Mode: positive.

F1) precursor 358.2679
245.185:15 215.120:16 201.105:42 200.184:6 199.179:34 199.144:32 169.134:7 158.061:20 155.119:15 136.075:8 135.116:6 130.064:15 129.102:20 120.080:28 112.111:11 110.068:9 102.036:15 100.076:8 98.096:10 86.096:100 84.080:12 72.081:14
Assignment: Likely formula C18H35N3O4 ([M+H]+, ion C18H36N3O4+). A better scan would help confirm this. RT = 4.3 min.
Possible structures for C18H35N3O4 [M+H]+ (probability): Leu-leu-leu, CC(C)CC(N)C(=O)NC(CC(C)C)C(=O)NC(CC(C)C)C(=O)O 12% | Leu-Leu-Ile, CCC(C)C(NC(=O)C(CC(C)C)NC(=O)C(N)CC(C)C)C(=O)O 3% | Ile-Ile-Ile, CCC(C)C(N)C(=O)NC(C(=O)NC(C(=O)O)C(C)CC)C(C)CC 3% | none of these 82%
Peak formulas, by exact mass: m/z 245.185 C12H25N2O3+ | m/z 199.179 C11H23N2O+ | m/z 199.144 C10H19N2O2+ | m/z 169.134 C9H17N2O+ | m/z 136.075 C8H10NO+ | m/z 135.116 C10H15+ | m/z 130.064 C9H8N+ | m/z 112.111 C7H14N+ | m/z 100.076 C5H10NO+ | m/z 98.096 C6H12N+ | m/z 86.096 C5H12N+ | m/z 84.080 C5H10N+ | m/z 72.081 C4H10N+

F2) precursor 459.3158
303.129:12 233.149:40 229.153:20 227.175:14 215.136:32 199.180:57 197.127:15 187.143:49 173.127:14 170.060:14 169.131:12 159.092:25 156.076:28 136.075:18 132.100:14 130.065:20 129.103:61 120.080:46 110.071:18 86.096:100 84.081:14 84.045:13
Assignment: Tentative composition C22H43N4O6+. RT = 4.4 min.
Peak formulas, by exact mass: m/z 303.129 C11H19N4O6+ | m/z 233.149 C10H21N2O4+ | m/z 229.153 C11H21N2O3+ | m/z 227.175 C12H23N2O2+ | m/z 199.180 C11H23N2O+ | m/z 197.127 C10H17N2O2+ | m/z 187.143 C9H19N2O2+ | m/z 173.127 C8H17N2O2+ | m/z 170.060 C11H8NO+ | m/z 159.092 C10H11N2+ | m/z 156.076 C6H10N3O2+ | m/z 136.075 C8H10NO+ | m/z 132.100 C6H14NO2+ | m/z 130.065 C9H8N+ | m/z 110.071 C5H8N3+ | m/z 86.096 C5H12N+ | m/z 84.081 C5H10N+ | m/z 84.045 C4H6NO+

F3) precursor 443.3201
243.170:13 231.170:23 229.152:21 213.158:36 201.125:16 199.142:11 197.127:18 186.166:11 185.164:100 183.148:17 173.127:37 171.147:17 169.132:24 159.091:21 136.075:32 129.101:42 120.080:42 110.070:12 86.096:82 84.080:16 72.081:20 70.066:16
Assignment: Tentative composition C22H43N4O5+. RT = 4.4 min.
Peak formulas, by exact mass: m/z 243.170 C12H23N2O3+ | m/z 231.170 C11H23N2O3+ | m/z 213.158 C11H21N2O2+ | m/z 201.125 C12H15N3+• | m/z 197.127 C10H17N2O2+ | m/z 185.164 C10H21N2O+ | m/z 183.148 C10H19N2O+ | m/z 173.127 C8H17N2O2+ | m/z 159.091 C10H11N2+ | m/z 136.075 C8H10NO+ | m/z 110.070 C5H8N3+ | m/z 86.096 C5H12N+ | m/z 84.080 C5H10N+ | m/z 72.081 C4H10N+ | m/z 70.066 C4H8N+

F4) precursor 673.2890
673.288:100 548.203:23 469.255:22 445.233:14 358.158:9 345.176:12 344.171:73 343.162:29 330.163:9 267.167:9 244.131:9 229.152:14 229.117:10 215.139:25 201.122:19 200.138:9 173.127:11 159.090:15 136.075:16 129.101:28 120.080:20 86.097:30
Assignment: Small ions: 159.090 C10H11N2+, 86.097 C5H12N+. Commonly read as 159.090 (tryptophan immonium), 86.097 (leucine or isoleucine immonium), though other structures fit. No confident formula. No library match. RT = 4.5 min

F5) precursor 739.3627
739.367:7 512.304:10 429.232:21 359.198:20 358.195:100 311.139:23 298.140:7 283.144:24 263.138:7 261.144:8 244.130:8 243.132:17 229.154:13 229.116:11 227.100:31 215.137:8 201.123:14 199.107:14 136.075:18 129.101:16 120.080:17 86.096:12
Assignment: Likely formula C37H50N6O10 ([M+H]+, ion C37H51N6O10+). Likely class: Polypeptides. RT = 4.5 min.
Peak formulas, by exact mass: m/z 739.367 precursor | m/z 429.232 C19H33N4O7+ | m/z 358.195 C16H28N3O6+ | m/z 311.139 C18H19N2O3+ | m/z 283.144 C17H19N2O2+ | m/z 263.138 C14H19N2O3+ | m/z 243.132 C11H19N2O4+ | m/z 229.154 C11H21N2O3+ | m/z 229.116 C10H17N2O4+ | m/z 215.137 C10H19N2O3+ | m/z 201.123 C9H17N2O3+ | m/z 199.107 C9H15N2O3+ | m/z 136.075 C8H10NO+ | m/z 86.096 C5H12N+

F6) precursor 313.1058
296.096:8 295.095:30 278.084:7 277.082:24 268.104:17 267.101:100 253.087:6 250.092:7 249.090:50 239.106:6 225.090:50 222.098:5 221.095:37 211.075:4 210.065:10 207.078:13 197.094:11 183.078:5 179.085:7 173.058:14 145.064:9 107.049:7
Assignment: Likely formula C18H16O5 ([M+H]+, ion C18H17O5+). RT = 4.5 min.
Peak formulas, by exact mass: m/z 295.095 C18H15O4+ (H2O lost) | m/z 267.101 C17H15O3+ (CH2O2 lost) | m/z 249.090 C17H13O2+ (CH2O2 + H2O lost) | m/z 239.106 C16H15O2+ (C2H2O3 lost) | m/z 225.090 C15H13O2+ (C3H4O3 lost) | m/z 221.095 C16H13O+ (C2H4O4 lost) | m/z 211.075 C14H11O2+ | m/z 179.085 C14H11+ | m/z 173.058 C11H9O2+ | m/z 145.064 C10H9O+ | m/z 107.049 C7H7O+

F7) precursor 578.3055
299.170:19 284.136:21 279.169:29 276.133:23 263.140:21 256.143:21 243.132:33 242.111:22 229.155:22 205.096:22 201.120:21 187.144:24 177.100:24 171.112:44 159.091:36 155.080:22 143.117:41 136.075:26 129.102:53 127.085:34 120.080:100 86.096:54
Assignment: Small ions: 159.091 C10H11N2+, 86.096 C5H12N+. Commonly read as 159.091 (tryptophan immonium), 86.096 (leucine or isoleucine immonium), though other structures fit. No confident formula. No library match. RT = 4.5 min

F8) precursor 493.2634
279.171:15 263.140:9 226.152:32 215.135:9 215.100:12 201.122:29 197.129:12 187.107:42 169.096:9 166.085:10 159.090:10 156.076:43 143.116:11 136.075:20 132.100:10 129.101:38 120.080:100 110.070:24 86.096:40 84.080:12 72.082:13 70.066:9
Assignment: Tentative composition C24H37N4O7+. RT = 4.4 min.
Peak formulas, by exact mass: m/z 279.171 C15H23N2O3+ | m/z 215.100 C9H15N2O4+ | m/z 201.122 C9H17N2O3+ | m/z 187.107 C8H15N2O3+ | m/z 169.096 C8H13N2O2+ | m/z 166.085 C9H12NO2+ | m/z 156.076 C6H10N3O2+ | m/z 136.075 C8H10NO+ | m/z 110.070 C5H8N3+ | m/z 86.096 C5H12N+ | m/z 84.080 C5H10N+ | m/z 70.066 C4H8N+

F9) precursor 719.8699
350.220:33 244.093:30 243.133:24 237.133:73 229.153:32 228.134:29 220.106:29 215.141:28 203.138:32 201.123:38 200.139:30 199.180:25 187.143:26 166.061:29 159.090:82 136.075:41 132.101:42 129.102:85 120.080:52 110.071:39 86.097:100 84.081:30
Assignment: Small ions: 159.090 C10H11N2+, 86.097 C5H12N+, 84.081 C5H10N+. Commonly read as 159.090 (tryptophan immonium), 86.097 (leucine or isoleucine immonium), 84.081 (lysine or pipecolate immonium), though other structures fit. No confident formula. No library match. RT = 4.6 min

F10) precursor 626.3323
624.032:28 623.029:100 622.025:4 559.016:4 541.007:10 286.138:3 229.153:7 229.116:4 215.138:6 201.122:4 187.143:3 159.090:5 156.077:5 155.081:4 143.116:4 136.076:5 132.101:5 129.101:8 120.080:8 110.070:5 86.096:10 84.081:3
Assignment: Small ions: 136.076 C8H10NO+, 86.096 C5H12N+. No confident formula. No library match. RT = 4.4 min

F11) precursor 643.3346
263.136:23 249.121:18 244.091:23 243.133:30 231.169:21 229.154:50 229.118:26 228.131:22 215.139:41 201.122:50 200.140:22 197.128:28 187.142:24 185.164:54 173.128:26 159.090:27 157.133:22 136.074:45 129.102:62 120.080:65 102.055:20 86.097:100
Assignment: Small ions: 157.133 C8H17N2O+, 102.055 C4H8NO2+, 86.097 C5H12N+. Commonly read as 86.097 (leucine or isoleucine immonium), though other structures fit. No confident formula. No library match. RT = 4.4 min

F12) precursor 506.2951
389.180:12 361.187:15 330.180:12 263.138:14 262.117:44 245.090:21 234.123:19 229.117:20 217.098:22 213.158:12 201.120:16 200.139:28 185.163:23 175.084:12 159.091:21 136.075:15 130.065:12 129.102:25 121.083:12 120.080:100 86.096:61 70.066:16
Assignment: Tentative composition C25H40N5O6+. RT = 4.6 min.
Peak formulas, by exact mass: m/z 389.180 C19H25N4O5+ | m/z 361.187 C18H25N4O4+ | m/z 330.180 C18H24N3O3+ | m/z 263.138 C14H19N2O3+ | m/z 262.117 C13H16N3O3+ | m/z 234.123 C12H16N3O2+ | m/z 229.117 C10H17N2O4+ | m/z 217.098 C12H13N2O2+ | m/z 200.139 C9H18N3O2+ | m/z 185.163 C10H21N2O+ | m/z 159.091 C10H11N2+ | m/z 136.075 C8H10NO+ | m/z 130.065 C9H8N+ | m/z 86.096 C5H12N+

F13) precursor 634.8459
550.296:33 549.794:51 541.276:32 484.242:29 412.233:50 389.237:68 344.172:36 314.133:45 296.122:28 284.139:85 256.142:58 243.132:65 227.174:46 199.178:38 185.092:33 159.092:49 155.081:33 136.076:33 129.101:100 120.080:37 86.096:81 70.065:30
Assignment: Small ions: 136.076 C8H10NO+, 86.096 C5H12N+, 70.065 C4H8N+. Commonly read as 136.076 (tyrosine immonium), 86.096 (leucine or isoleucine immonium), 70.065 (proline immonium), though other structures fit. No confident formula. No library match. RT = 4.6 min

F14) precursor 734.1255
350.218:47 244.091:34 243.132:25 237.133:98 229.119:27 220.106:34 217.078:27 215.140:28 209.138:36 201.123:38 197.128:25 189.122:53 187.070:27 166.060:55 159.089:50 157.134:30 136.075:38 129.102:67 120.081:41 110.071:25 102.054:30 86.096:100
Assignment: Small ions: 102.054 C4H8NO2+, 86.096 C5H12N+. Commonly read as 86.096 (leucine or isoleucine immonium), though other structures fit. No confident formula. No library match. RT = 4.5 min

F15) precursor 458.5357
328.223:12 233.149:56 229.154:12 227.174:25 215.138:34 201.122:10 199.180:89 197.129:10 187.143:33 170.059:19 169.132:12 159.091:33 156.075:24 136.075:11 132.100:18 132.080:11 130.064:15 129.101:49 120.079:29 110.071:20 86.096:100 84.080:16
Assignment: Small ions: 159.091 C10H11N2+, 156.075 C6H10N3O2+, 132.080 C9H10N+, 130.064 C9H8N+, 86.096 C5H12N+, 84.080 C5H10N+. Commonly read as 159.091 (tryptophan immonium), 86.096 (leucine or isoleucine immonium), 84.080 (lysine or pipecolate immonium), though other structures fit. No confident formula. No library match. RT = 4.4 min

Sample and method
Sample origin: Rattus norvegicus
MS platform: impact
Preparation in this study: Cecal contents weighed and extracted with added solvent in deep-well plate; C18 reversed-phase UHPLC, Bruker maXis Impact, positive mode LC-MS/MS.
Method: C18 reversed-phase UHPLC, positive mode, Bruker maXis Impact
Material: cecal content
